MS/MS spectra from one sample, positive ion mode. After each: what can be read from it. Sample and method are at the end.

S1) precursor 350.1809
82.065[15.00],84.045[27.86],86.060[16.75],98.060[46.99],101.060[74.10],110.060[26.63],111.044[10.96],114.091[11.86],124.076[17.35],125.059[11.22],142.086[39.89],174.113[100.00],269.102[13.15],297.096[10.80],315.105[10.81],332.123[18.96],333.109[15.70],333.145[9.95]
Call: Formula candidates: C15H28NO8+, score 0.69. If C15H28NO8+: fragments: 269.102 C13H17O6+, 174.113 C8H16NO3+, 125.059 C7H9O2+, 111.044 C6H7O2+, 101.060 C5H9O2+. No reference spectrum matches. Observed at 2.6 min.

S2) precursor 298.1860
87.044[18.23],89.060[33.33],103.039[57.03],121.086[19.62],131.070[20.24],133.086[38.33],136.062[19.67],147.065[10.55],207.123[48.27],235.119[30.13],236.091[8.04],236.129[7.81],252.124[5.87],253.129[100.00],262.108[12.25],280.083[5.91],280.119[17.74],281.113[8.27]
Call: C12H28NO7+; most likely C12H24O7 as [M+NH4]+. No structure assigned. Observed at 2.6 min.
Peak assignments: 87.044: C4H7O2+; 89.060: C4H9O2+; 103.039: C4H7O3+; 121.086: C5H13O3+; 131.070: C6H11O3+; 133.086: C6H13O3+; 147.065: C6H11O4+; 207.123: C9H19O5+ (C3H9NO2 lost); 253.129: C10H21O7+ (C2H7N lost)
Candidates for C12H24O7 [M+NH4]+, with the chance of each: CCOC(=O)COCCOCCOCCOCCO 26%; not listed 74%

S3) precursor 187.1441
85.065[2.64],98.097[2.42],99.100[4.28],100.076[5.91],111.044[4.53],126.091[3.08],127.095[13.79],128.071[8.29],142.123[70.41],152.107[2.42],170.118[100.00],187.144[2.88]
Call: [M+H]+ of C9H18N2O2; best candidate, uncertain: N'-propylhexanediamide, CCCNC(=O)CCCCC(N)=O. Class: Fatty Acyls. Observed at 2.6 min.
Peak assignments: 100.076: C5H10NO+ (C4H9NO lost); 128.071: C6H10NO2+ (C3H9N lost); 142.123: C8H16NO+ (CH3NO lost); 170.118: C9H16NO2+ (NH3 lost); 187.144: precursor
Candidates for C9H18N2O2 [M+H]+, with the chance of each: N'-propylhexanediamide, CCCNC(=O)CCCCC(N)=O 57%; not listed 43%

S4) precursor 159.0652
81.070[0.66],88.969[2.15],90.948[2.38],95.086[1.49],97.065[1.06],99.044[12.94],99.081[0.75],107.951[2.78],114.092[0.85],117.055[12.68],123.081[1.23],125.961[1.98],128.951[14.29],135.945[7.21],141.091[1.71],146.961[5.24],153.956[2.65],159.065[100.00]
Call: C7H11O4+; most likely C7H10O4 as [M+H]+. No structure assigned. Observed at 2.6 min.

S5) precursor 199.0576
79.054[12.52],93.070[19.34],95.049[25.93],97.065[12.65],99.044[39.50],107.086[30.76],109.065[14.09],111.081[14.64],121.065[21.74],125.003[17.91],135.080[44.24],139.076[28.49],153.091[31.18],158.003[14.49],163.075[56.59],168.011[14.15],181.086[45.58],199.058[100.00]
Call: Best ion formula, uncertain: C7H12NaO5+. This ion alone may not settle the call. Some main peaks are unassigned, so the spectrum may be mixed. Observed at 2.7 min.

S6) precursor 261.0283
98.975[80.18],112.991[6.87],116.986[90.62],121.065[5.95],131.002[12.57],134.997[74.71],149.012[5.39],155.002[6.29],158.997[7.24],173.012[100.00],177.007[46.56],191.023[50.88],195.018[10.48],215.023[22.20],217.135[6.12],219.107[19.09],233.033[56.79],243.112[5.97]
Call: Likely calcium adduct ion: CaC8H13O7+. Observed at 2.7 min.

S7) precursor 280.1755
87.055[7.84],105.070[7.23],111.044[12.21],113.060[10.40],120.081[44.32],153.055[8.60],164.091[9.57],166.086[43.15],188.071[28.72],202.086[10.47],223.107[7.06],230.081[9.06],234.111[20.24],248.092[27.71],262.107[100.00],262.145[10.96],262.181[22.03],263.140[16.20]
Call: Best ion formula, uncertain: C12H26NO6+. This ion alone may not settle the call. Observed at 2.7 min.

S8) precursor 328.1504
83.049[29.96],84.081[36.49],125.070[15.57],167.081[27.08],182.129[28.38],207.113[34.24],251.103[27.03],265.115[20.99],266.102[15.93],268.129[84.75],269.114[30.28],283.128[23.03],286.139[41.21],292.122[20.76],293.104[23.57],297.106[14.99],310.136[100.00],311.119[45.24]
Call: Losses from the precursor: C2H2O to 286.139, CH3NO to 283.128, C2H4O2 to 268.129, C8H13NO5 to 125.070. Small ions: 167.081 C8H11N2O2+, 84.081 C5H10N+, 83.049 C5H7O+. Often a marker: 84.081 (lysine or pipecolate immonium); isomers are possible. No confident formula. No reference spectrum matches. Observed at 2.7 min.

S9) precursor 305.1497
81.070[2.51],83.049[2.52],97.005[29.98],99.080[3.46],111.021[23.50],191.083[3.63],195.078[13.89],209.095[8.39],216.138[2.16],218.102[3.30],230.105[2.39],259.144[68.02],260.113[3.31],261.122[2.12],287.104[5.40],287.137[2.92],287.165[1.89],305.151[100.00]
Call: Best ion formula, uncertain: C16H21N2O4+. A better scan would help confirm this. Observed at 2.7 min.

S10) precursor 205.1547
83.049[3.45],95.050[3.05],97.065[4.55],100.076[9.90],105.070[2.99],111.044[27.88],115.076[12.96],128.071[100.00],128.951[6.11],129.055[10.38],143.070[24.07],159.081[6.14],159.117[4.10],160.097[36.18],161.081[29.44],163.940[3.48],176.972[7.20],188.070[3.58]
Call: C9H21N2O3+; most likely C9H17NO3 as [M+NH4]+. No structure assigned. Observed at 2.7 min.
Peak assignments: 97.065: C6H9O+; 100.076: C5H10NO+; 111.044: C6H7O2+ (C3H14N2O lost); 115.076: C6H11O2+ (C3H10N2O lost); 128.071: C6H10NO2+ (C3H11NO lost); 160.097: C7H14NO3+ (C2H7N lost)
Candidates for C9H17NO3 [M+NH4]+, with the chance of each: 7-(dimethylamino)-7-oxoheptanoic acid, CN(C)C(=O)CCCCCC(=O)O 17%; not listed 83%

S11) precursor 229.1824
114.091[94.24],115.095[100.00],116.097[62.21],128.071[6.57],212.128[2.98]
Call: The ion at 115.095 would be the monomer if this is a proton-bound dimer. No confident formula. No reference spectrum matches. Observed at 2.8 min.

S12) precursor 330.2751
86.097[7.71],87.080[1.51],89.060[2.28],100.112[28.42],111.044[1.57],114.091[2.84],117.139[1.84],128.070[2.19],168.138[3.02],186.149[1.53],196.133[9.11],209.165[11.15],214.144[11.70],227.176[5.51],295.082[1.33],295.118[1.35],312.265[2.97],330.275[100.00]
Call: C17H36N3O3+; most likely C17H35N3O3 as [M+H]+. No structure assigned. Observed at 2.8 min.
Peak assignments: 86.097: C5H12N+; 87.080: C5H11O+; 100.112: C6H14N+; 111.044: C6H7O2+; 114.091: C6H12NO+; 117.139: C6H17N2+; 128.070: C6H10NO2+; 168.138: C10H18NO+; 186.149: C10H20NO2+; 214.144: C11H20NO3+; 227.176: C12H23N2O2+; 312.265: C17H34N3O2+ (H2O lost); 330.275: precursor

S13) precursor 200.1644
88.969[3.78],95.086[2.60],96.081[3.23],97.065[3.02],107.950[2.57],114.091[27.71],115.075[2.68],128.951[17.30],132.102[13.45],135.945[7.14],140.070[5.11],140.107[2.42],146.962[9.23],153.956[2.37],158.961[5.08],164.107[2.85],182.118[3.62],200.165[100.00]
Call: C11H22NO2+; most likely C11H21NO2 as [M+H]+. No structure assigned. Observed at 2.8 min.

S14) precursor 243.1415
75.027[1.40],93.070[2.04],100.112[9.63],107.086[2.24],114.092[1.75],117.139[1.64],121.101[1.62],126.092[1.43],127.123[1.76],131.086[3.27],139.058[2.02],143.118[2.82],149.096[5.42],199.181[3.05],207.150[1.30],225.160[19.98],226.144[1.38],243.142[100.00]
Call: Small ions: 143.118 C7H15N2O+, 121.101 C9H13+, 117.139 C6H17N2+, 114.092 C6H12NO+, 107.086 C8H11+, 93.070 C7H9+. No confident formula. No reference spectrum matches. Observed at 2.8 min.

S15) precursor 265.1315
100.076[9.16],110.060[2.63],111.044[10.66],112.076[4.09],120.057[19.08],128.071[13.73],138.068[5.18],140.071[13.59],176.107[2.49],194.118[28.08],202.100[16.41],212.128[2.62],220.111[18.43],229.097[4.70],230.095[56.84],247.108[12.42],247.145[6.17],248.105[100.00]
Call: Losses from the precursor: NH3 to 248.105, H2O + NH3 to 230.095. Formula candidates: C10H22N2O4P+, score 0.76; C12H22KN2O2+, score 0.08. Top candidate: [M+H]+ of C10H21N2O4P. If C10H22N2O4P+: assigned ions: 248.105 C10H19NO4P+, 230.095 C10H17NO3P+, 112.076 C6H10NO+, 100.076 C5H10NO+. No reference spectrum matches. Observed at 2.8 min.

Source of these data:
Source given for the study: environmental samples
Mass spectrometer: Q Exactive
Material: reef water dissolved organic matter
Setting: coral reef
Dataset: Moorea2021 Diel PearlJam Recharge
Tags: Coral reefs, DOM
MassIVE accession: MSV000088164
